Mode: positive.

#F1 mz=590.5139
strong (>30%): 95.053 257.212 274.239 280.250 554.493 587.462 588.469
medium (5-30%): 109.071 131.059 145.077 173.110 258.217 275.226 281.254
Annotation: Unassigned. RT = 10.1 min

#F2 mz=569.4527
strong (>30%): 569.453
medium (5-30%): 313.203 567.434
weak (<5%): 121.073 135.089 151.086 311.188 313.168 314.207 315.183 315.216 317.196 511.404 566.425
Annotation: Low-mass fragments fit 151.086 C8H11N2O+. RT = 10.2 min

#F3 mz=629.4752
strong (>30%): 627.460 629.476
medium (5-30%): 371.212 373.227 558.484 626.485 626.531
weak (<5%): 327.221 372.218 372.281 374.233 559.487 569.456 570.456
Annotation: Best ion formula, uncertain: C37H66NaO6+. RT = 10.2 min

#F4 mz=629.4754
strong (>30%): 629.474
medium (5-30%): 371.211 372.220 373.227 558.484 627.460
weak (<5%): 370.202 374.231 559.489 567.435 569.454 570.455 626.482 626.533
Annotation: Losses from the precursor: C2H4O2 to 569.454. Best ion formula, uncertain: C37H66NaO6+. RT = 10.2 min

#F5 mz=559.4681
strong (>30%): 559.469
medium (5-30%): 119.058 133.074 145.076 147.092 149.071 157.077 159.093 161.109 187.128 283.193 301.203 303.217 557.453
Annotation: Low-mass fragments fit 145.076 C9H9N2+. RT = 10.3 min

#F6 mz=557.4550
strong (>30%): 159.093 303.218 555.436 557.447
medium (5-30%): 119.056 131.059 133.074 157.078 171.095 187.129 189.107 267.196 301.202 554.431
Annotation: Unknown. RT = 10.4 min

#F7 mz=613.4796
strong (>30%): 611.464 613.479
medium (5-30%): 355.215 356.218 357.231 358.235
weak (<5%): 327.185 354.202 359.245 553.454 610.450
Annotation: Candidate ion formulas, none certain: C34H65N2O7+ 0.13. RT = 10.5 min

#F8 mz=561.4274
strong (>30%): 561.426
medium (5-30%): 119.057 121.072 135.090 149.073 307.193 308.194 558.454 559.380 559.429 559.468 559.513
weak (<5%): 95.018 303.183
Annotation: Unassigned. RT = 10.6 min

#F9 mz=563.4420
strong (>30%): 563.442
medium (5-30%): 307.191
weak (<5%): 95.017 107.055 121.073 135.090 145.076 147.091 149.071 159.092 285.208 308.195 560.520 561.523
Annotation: Low-mass fragments fit 159.092 C10H11N2+, 145.076 C9H9N2+. RT = 11.1 min

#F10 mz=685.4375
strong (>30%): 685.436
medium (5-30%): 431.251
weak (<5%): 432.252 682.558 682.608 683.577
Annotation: Likely Tris(2,4-di-tert-butylphenyl)phosphate, CC(C)(C)c1ccc(OP(=O)(Oc2ccc(C(C)(C)C)cc2C(C)(C)C)Oc2ccc(C(C)(C)C)cc2C(C)(C)C)c(C(C)(C)C)c1 (C42H63O4P, [M+Na]+). Class: Organic phosphoric acids and derivatives. This ion alone may not settle the call. (p = 0.78). RT = 11.1 min

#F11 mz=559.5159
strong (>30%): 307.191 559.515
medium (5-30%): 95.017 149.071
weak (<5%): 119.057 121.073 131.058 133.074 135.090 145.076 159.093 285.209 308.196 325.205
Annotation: Low-mass fragments fit 149.071 C8H9N2O+, 145.076 C9H9N2+. RT = 11.1 min

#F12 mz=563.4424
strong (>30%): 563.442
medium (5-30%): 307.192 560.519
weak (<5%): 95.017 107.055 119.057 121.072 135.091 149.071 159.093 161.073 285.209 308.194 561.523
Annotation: No annotation. RT = 11.1 min

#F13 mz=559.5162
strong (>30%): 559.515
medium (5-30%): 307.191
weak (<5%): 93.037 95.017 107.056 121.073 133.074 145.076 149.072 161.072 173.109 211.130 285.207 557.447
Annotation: Low-mass fragments fit 145.076 C9H9N2+. RT = 11.1 min

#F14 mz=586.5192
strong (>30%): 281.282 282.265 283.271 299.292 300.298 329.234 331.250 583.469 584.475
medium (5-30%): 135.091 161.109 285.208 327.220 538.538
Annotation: Low-mass fragments fit 135.091 C8H11N2+. RT = 11.2 min

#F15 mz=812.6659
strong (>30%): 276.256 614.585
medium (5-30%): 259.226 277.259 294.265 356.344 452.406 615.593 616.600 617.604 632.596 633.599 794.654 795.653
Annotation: Losses from the precursor: H2O to 794.654. Best ion formula, uncertain: C47H90NO9+. RT = 11.2 min

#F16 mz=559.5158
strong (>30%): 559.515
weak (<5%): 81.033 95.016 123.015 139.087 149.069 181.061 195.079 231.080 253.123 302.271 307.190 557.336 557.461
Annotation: Low-mass fragments fit 81.033 C5H5O+. RT = 11.2 min

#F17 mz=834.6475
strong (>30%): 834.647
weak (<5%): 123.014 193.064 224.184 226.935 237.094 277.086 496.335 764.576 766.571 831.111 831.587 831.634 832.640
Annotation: Best ion formula, uncertain: C47H89NNaO9+. This ion alone may not settle the call. RT = 11.3 min

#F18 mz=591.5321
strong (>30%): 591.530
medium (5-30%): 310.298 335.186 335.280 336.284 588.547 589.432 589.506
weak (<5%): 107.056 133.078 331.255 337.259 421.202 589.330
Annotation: Unassigned. RT = 11.3 min

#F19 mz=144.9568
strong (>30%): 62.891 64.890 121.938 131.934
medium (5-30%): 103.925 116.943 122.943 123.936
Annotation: Likely inorganic or metal-containing ion. (p = 0.80). RT = 11.9 min

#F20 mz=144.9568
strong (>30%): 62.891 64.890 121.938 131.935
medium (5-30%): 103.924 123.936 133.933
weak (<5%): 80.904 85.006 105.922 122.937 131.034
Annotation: Likely inorganic or metal-containing ion. (p = 0.80). RT = 12.2 min

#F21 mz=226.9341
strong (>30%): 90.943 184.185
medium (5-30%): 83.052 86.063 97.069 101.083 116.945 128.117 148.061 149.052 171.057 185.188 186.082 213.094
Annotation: Likely inorganic or metal-containing ion. This scan alone may not settle the call. (p = 0.78). RT = 12.2 min

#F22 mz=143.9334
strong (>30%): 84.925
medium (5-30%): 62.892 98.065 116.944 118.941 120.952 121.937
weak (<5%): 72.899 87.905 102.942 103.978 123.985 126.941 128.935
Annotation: Likely inorganic or metal-containing ion. (p = 0.80). RT = 12.3 min

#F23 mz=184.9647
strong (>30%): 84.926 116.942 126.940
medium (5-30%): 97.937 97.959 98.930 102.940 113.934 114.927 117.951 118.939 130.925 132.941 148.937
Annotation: Likely inorganic or metal-containing ion. (p = 0.80). RT = 12.3 min

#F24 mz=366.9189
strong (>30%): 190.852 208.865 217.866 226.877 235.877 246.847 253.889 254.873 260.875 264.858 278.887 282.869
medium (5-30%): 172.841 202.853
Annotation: Likely inorganic or metal-containing ion. (p = 0.80). RT = 12.5 min

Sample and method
Sample origin: Lobophytum sp.
Acquired on: maXis
Study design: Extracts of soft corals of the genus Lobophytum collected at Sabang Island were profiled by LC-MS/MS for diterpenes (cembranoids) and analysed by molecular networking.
Sample: material: soft coral extract
Study: Soft Coral Lobophytum in Sabang Island 2020
MassIVE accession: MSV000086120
